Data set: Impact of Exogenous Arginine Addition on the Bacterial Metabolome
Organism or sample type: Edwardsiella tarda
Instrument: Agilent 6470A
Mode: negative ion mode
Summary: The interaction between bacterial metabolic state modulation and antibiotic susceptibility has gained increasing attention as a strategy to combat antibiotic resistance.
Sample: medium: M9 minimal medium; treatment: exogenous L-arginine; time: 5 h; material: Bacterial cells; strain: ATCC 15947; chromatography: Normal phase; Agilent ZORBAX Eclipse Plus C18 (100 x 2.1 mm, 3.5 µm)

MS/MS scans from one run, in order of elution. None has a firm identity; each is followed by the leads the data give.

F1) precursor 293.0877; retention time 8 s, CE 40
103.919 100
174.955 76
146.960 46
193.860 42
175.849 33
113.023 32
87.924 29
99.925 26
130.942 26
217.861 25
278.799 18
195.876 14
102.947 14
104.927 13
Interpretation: Mass differences fit C6H12O6 to 113.023. Best ion formula, uncertain: C11H17O9-. This scan alone may not settle the call. Some main peaks are unassigned, so the spectrum may be mixed. The spectrum may be mixed.

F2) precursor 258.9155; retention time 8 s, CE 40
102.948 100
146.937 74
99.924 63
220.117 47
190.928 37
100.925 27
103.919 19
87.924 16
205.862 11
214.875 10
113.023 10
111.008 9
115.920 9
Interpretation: Reads as inorganic or metal-containing ion. Confidence 0.80.

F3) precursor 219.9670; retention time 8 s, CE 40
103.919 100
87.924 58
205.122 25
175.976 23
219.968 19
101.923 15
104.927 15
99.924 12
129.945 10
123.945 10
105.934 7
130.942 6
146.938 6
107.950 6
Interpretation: Reads as inorganic or metal-containing ion. Confidence 0.80. The spectrum may be mixed.

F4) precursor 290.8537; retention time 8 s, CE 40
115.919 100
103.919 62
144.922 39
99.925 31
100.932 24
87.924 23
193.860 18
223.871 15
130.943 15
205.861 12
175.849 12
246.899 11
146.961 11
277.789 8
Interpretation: Reads as inorganic or metal-containing ion. Confidence 0.80. The spectrum may be mixed.

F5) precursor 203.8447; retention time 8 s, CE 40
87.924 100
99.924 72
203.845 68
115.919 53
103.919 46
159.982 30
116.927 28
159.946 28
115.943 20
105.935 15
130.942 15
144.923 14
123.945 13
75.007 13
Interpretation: Reads as inorganic or metal-containing ion. Confidence 0.80. The spectrum may be mixed.

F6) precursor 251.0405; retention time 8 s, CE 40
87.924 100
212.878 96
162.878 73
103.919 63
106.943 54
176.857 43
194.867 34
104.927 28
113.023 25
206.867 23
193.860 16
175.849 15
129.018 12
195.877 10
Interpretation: Reads as inorganic or metal-containing ion. Confidence 0.80. The spectrum may be mixed.

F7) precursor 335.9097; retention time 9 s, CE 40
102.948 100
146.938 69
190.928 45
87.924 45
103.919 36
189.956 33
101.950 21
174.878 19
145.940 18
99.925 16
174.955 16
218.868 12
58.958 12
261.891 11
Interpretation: Reads as inorganic or metal-containing ion. Confidence 0.80. The spectrum may be mixed.

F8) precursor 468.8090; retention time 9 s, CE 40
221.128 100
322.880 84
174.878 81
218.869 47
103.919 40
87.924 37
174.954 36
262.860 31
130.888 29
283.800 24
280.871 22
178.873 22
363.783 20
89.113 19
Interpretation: Reads as inorganic or metal-containing ion. Confidence 0.80. The spectrum may be mixed.

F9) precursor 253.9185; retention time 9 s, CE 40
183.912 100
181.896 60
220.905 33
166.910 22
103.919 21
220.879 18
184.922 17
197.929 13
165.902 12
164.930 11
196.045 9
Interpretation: Reads as inorganic or metal-containing ion. Confidence 0.80.

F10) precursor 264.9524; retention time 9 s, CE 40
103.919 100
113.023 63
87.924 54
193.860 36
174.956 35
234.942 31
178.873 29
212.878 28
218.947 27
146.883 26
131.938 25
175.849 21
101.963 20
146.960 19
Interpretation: Reads as inorganic or metal-containing ion. Confidence 0.80. The spectrum may be mixed.

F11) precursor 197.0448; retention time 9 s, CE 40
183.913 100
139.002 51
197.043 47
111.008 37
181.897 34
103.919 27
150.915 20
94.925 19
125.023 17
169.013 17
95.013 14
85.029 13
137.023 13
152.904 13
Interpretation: Main product ions: 169.013 C7H5O5-, 137.023 C7H5O3-, 125.023 C6H5O3-, 111.008 C5H3O3-, 95.013 C5H3O2-, 85.029 C4H5O2-. Best ion formula, uncertain: C9H9O5-. The spectrum may be mixed.

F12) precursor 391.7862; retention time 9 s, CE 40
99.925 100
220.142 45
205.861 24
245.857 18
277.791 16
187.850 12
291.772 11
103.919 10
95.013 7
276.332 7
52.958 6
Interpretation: Reads as inorganic or metal-containing ion. Confidence 0.80.

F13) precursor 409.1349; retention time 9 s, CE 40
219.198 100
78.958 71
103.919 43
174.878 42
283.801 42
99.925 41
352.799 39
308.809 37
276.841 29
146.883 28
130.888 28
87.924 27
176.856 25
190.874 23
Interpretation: No formula scored well. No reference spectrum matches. The spectrum may be mixed.

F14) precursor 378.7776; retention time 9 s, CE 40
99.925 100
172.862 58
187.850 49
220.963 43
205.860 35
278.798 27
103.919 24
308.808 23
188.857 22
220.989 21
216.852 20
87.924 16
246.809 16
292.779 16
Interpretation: Reads as inorganic or metal-containing ion. Confidence 0.80. The spectrum may be mixed.

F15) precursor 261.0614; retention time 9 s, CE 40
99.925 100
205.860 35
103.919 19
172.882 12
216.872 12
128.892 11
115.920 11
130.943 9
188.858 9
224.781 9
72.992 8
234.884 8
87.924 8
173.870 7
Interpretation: The ion is C10H13O8-. Another ion of the same compound would help confirm this. Some main peaks are unassigned, so the spectrum may be mixed. The spectrum may be mixed.

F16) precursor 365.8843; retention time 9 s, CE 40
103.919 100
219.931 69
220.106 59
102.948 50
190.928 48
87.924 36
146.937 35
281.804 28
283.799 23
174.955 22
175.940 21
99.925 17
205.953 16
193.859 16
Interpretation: Reads as inorganic or metal-containing ion. Confidence 0.80. The spectrum may be mixed.

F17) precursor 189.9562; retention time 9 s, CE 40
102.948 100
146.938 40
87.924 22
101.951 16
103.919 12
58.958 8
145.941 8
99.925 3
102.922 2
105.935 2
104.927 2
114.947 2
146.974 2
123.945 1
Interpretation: Reads as inorganic or metal-containing ion. Confidence 0.80. The spectrum may be mixed.

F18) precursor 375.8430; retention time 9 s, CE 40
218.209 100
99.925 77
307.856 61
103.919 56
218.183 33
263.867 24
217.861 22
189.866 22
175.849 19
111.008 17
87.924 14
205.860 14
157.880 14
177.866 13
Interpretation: Reads as inorganic or metal-containing ion. Confidence 0.80.

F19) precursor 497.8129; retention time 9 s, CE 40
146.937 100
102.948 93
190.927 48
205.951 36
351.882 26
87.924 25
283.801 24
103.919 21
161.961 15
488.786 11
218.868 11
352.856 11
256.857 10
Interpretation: Reads as inorganic or metal-containing ion. Confidence 0.80.

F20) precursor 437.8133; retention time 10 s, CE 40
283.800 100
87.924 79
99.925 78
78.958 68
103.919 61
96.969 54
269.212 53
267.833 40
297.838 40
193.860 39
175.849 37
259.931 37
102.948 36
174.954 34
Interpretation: Reads as inorganic or metal-containing ion. Confidence 0.80. The spectrum may be mixed.

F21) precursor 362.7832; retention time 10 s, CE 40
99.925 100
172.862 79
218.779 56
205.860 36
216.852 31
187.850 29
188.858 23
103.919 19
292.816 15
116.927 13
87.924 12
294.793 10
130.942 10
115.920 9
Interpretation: Reads as inorganic or metal-containing ion. Confidence 0.80. The spectrum may be mixed.

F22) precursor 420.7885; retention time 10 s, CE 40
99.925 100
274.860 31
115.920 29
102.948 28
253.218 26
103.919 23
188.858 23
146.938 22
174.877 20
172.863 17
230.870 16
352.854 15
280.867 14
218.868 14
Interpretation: Reads as inorganic or metal-containing ion. Confidence 0.80. The spectrum may be mixed.

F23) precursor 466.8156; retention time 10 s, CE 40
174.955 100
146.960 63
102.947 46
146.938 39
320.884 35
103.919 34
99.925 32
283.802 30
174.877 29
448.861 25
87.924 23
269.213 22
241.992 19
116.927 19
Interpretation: Reads as inorganic or metal-containing ion. Confidence 0.80. The spectrum may be mixed.

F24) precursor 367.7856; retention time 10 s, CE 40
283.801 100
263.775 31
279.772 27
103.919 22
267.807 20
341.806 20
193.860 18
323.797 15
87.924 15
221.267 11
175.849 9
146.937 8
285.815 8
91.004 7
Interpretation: Reads as inorganic or metal-containing ion. Confidence 0.80.

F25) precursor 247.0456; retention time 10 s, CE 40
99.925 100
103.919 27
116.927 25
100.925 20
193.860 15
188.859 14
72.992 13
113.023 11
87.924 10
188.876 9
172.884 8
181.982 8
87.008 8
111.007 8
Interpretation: Reads as inorganic or metal-containing ion. Confidence 0.80. The spectrum may be mixed.

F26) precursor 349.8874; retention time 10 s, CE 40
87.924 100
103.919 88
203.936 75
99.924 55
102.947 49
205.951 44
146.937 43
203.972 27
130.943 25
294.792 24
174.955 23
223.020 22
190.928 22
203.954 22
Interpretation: Reads as inorganic or metal-containing ion. Confidence 0.80. The spectrum may be mixed.

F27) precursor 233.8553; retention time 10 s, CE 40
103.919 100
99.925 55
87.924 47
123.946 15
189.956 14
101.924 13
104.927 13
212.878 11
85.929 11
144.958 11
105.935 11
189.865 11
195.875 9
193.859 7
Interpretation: Reads as inorganic or metal-containing ion. Confidence 0.80. The spectrum may be mixed.

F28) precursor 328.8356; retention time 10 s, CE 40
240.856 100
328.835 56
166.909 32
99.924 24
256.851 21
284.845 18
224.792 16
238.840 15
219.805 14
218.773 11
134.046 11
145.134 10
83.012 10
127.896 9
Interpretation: Reads as inorganic or metal-containing ion. Confidence 0.65.

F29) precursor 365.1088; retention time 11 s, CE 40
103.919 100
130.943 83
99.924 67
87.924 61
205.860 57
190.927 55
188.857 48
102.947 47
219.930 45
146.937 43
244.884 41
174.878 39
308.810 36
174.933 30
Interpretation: Probably not a sample metabolite as such: iron adduct ion, FeC9H26N4O6Na-. Confidence 0.53. The spectrum may be mixed.
